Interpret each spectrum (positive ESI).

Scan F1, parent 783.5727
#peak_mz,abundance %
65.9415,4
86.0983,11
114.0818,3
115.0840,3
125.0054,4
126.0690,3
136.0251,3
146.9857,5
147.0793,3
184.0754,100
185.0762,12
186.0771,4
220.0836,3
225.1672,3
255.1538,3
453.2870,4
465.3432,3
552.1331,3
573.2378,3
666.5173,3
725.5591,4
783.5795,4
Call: Tentatively the lipid PC 36:4 (C44H80NO8P, [M+H]+). The selected precursor is its M+1 isotope peak. Retention time: 503 s.

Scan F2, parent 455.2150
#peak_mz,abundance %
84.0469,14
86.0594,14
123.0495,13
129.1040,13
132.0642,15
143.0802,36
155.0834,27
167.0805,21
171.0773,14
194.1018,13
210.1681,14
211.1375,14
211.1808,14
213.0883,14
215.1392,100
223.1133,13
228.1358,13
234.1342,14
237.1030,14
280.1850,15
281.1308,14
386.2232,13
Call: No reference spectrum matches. Formula: undetermined. Small ions: 132.0642 C5H10NO3+, 86.0594 C4H8NO+. Retention time: 178 s.

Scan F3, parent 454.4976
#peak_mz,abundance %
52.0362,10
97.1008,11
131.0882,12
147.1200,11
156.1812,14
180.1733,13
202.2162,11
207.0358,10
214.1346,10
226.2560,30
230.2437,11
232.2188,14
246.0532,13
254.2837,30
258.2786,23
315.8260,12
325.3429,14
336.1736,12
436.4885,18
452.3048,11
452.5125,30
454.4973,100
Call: Tentative composition C30H64NO+. A better scan would help confirm this. Retention time: 631 s.

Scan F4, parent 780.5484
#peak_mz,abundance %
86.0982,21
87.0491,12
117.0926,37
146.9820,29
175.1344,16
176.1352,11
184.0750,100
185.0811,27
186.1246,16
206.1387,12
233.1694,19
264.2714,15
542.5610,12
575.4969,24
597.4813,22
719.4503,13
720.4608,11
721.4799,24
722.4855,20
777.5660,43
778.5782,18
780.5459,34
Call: Tentatively the lipid PC 36:5 (C44H78NO8P, [M+H]+). Retention time: 592 s.

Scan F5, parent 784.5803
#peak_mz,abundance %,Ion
87.0477,8,
120.9658,5,
163.0646,8,
164.9330,5,
178.0186,6,
181.8770,6,
183.1579,5,
184.0746,100,
185.0742,6,
186.0776,10,
203.1217,5,
212.0483,6,
264.2716,11,
558.7892,5,
602.6018,5,
612.9370,7,
627.4363,5,C35H64O7P+
664.1881,5,
666.4903,5,
722.4839,5,
723.4646,5,
725.5372,7,
Call: Probably PC 36:3, C44H82NO8P, as [M+H]+. Retention time: 458 s.

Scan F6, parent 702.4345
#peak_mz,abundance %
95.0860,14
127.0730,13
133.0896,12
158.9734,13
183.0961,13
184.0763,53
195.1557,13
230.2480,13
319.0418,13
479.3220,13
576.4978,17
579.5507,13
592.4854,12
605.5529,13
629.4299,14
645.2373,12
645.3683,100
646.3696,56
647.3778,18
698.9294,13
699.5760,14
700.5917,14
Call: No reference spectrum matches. Formula: undetermined. Losses from the precursor: C4H8 to 646.3696. Small ions: 95.0860 C7H11+. Retention time: 714 s.

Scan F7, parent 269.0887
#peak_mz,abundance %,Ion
81.0451,7,C4H5N2+
110.0363,19,
110.0728,18,
110.0874,6,
117.0551,6,C5H9O3+
119.0361,25,C5H3N4+
134.0498,6,
135.0324,32,
136.0632,12,
137.0475,100,
138.0490,12,
152.0566,40,C4H10NO5+
153.0400,8,C5H5N4O2+
153.0595,13,
165.0633,6,
184.0495,6,
195.0918,6,
231.1217,5,
Call: [M+H]+ of C10H12N4O5; a weak lead is Inosine, O=c1nc[nH]c2c1ncn2C1OC(CO)C(O)C1O or something close to it. Likely class: Purine nucleosides. Retention time: 39 s.
Candidates for C10H12N4O5 [M+H]+, with the chance of each: Inosine, O=c1nc[nH]c2c1ncn2C1OC(CO)C(O)C1O: 37%; Allopurinol riboside, OCC1OC(n2ncc3c(O)ncnc32)C(O)C1O: 23%; other: 40%

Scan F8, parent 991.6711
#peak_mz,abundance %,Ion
104.1087,14,
105.1144,7,
160.9848,9,CH6O7P+
184.0724,9,C5H15NO4P+
221.2379,5,
227.1758,8,C12H23N2O2+
262.1868,6,
392.1605,6,
459.2904,5,
480.2191,7,
487.1702,5,
496.3434,100,
497.3425,36,
504.2219,7,
518.3217,12,
551.2311,7,
575.1661,6,
599.4495,6,
617.3746,6,
793.1266,6,
939.3409,5,
991.6721,20,precursor
Call: Tentatively the lipid LPC 16:0 (C24H50NO7P, [2M+H]+). Another ion of the same compound would help confirm this. Retention time: 405 s.

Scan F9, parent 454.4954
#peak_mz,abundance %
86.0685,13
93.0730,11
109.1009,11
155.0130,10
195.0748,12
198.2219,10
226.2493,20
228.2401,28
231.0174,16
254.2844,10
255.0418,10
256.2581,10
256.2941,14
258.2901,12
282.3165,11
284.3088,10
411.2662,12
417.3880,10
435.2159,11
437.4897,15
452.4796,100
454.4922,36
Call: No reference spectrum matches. Candidate ion formulas, none certain: C30H64NO+ 0.11. Retention time: 678 s.

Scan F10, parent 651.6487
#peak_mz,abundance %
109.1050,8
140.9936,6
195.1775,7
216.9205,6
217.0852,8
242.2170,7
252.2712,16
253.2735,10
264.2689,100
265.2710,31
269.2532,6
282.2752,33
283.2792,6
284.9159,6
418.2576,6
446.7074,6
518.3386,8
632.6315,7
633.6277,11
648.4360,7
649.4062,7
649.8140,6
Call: Tentative composition C42H84NO3+. The selected precursor is its M+1 isotope peak. Retention time: 764 s.

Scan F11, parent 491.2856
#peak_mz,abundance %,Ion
73.9443,14,
84.0849,13,
91.0564,14,
119.0713,12,C5H11O3+
120.0798,22,C8H10N+
132.1031,21,C6H14NO2+
136.0774,100,
144.1265,13,
155.1545,15,C9H19N2+
169.0895,13,
174.1465,14,
190.1262,14,
217.1308,17,
227.1009,20,C10H15N2O4+
229.1539,92,C11H21N2O3+
235.1401,17,C8H19N4O4+
246.1344,13,C11H20NO5+
249.1279,15,C18H17O+
302.8249,13,
363.2039,14,
401.2228,14,
470.2998,13,
Call: Tentative composition C25H39N4O6+. Retention time: 212 s.
Candidates for C25H38N4O6 [M+H]+, with the chance of each: tyrosyl-l-valyl-l-prolyl-l-leucine, CC(C)CC(NC(=O)C1CCCN1C(=O)C(NC(=O)C(N)Cc1ccc(O)cc1)C(C)C)C(=O)O: 26%; other: 74%

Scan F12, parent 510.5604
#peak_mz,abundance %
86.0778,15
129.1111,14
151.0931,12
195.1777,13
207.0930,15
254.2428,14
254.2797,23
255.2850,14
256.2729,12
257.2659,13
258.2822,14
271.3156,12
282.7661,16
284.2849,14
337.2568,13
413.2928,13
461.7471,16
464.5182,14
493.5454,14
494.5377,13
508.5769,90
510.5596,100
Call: Tentative composition C34H72NO+. A better scan would help confirm this. Some main peaks are unassigned, so the spectrum may be mixed. Retention time: 637 s.

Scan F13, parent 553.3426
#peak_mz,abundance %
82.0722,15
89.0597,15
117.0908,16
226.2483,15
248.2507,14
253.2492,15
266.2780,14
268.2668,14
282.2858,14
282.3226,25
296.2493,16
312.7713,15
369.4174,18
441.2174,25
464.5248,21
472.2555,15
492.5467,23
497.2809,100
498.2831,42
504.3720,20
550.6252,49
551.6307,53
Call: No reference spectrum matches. Formula: undetermined. Losses from the precursor: C4H8 to 497.2809. Small ions: 89.0597 C4H9O2+. Retention time: 634 s.

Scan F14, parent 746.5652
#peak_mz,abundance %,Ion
55.9871,12,
87.0449,19,C4H7O2+
88.0493,14,
99.0837,12,
117.0904,14,C6H13O2+
121.1013,13,C9H13+
184.0758,100,C12H10NO+
189.1377,15,
197.1125,13,
269.1881,14,
308.2859,12,
319.2132,14,
340.2934,14,
385.2730,22,
417.2595,16,C18H42O8P+
603.5354,37,C39H71O4+
604.5363,36,
605.5487,68,C39H73O4+
606.5546,26,
607.5543,16,
645.5446,13,C41H73O5+
728.5014,12,
Call: Tentative composition C41H81NO8P+. Retention time: 614 s.

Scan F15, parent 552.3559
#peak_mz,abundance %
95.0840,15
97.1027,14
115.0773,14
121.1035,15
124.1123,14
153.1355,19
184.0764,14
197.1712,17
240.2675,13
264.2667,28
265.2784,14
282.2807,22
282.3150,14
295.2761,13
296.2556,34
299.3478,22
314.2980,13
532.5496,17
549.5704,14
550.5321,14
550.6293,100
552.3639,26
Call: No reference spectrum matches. Formula: undetermined. Small ions: 124.1123 C8H14N+. Retention time: 614 s.

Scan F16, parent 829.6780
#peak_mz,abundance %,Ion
86.0963,8,C5H12N+
93.9786,8,
96.9227,9,
149.1280,9,C6H17N2O2+
151.1521,8,
166.8019,8,
184.0756,100,C12H10NO+
185.0763,13,
202.0721,10,
242.9171,8,
263.2467,8,C17H31N2+
264.2770,13,
265.2663,8,
373.1357,8,
385.3876,8,
552.5526,8,
569.8342,8,
630.6211,11,C42H80NO2+
632.6276,8,
648.6395,10,C46H82N+
649.3692,9,
766.5817,12,
Call: Tentative composition C47H94N2O7P+. Retention time: 801 s.

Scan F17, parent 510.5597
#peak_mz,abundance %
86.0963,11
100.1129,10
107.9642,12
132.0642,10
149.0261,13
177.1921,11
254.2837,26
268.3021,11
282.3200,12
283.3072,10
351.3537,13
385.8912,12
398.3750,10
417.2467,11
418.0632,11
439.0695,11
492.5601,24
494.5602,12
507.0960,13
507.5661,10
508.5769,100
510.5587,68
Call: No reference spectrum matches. Formula: undetermined. Small ions: 132.0642 C5H10NO3+, 100.1129 C6H14N+, 86.0963 C5H12N+. Retention time: 590 s.

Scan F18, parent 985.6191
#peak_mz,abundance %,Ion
140.0687,10,C5H11NNaO2+
154.0816,11,
184.0743,11,
238.9737,12,
301.1458,11,
320.2251,10,
345.1807,11,
375.2119,15,
381.2970,17,
393.6653,11,
443.2767,11,
461.2714,32,
462.2682,10,
464.2935,15,
484.5277,10,
504.3031,100,
505.3053,57,
506.3161,11,
509.3228,11,
546.3597,10,
600.3786,14,
607.5843,10,
Call: Tentatively the lipid LPE 18:0 (C23H48NO7P, [2M+Na]+). Another ion of the same compound would help confirm this. Retention time: 441 s.

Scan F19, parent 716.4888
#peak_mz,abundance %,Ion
81.0684,16,
87.0466,19,
177.1127,14,
184.0753,100,C12H10NO+
200.1196,37,
203.1313,18,
207.0845,10,
258.1628,12,
261.1710,17,C13H25O5+
389.2999,12,
400.2319,15,
475.3093,13,
559.3582,10,
574.6418,11,
575.5042,18,C37H67O4+
576.5059,18,
577.5170,69,C37H69O4+
578.5213,23,
607.3839,11,
649.4048,12,
713.5464,11,
714.1625,15,
Call: Tentatively the lipid PS O-32:3 (C38H70NO9P, [M+H]+). Retention time: 604 s.

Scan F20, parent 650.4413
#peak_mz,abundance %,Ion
112.0568,16,
131.9798,8,
166.0661,14,C12H8N+
184.0738,100,C5H15NO4P+
195.0031,13,
214.0651,13,
228.9741,8,C4H6O9P+
264.2677,22,C18H34N+
282.2854,11,
309.1989,14,
323.2169,14,
334.3323,13,
342.2256,13,C18H32NO5+
345.2033,8,
359.0527,11,
427.2585,8,
465.1627,13,
473.3658,10,C30H49O4+
512.3996,9,
574.0372,12,
633.6215,11,
648.4937,10,
Call: Probably PC 25:1;O, C33H64NO9P, as [M+H]+. Retention time: 470 s.

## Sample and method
Organism listed for the study: Homo sapiens
Mass spectrometer: maXis
Preparation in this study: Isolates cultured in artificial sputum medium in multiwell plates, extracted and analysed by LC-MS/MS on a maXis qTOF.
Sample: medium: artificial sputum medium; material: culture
Dataset: CF Strains ASM Media
Tags: Cystic Fibrosis, isolates, pathogen
MassIVE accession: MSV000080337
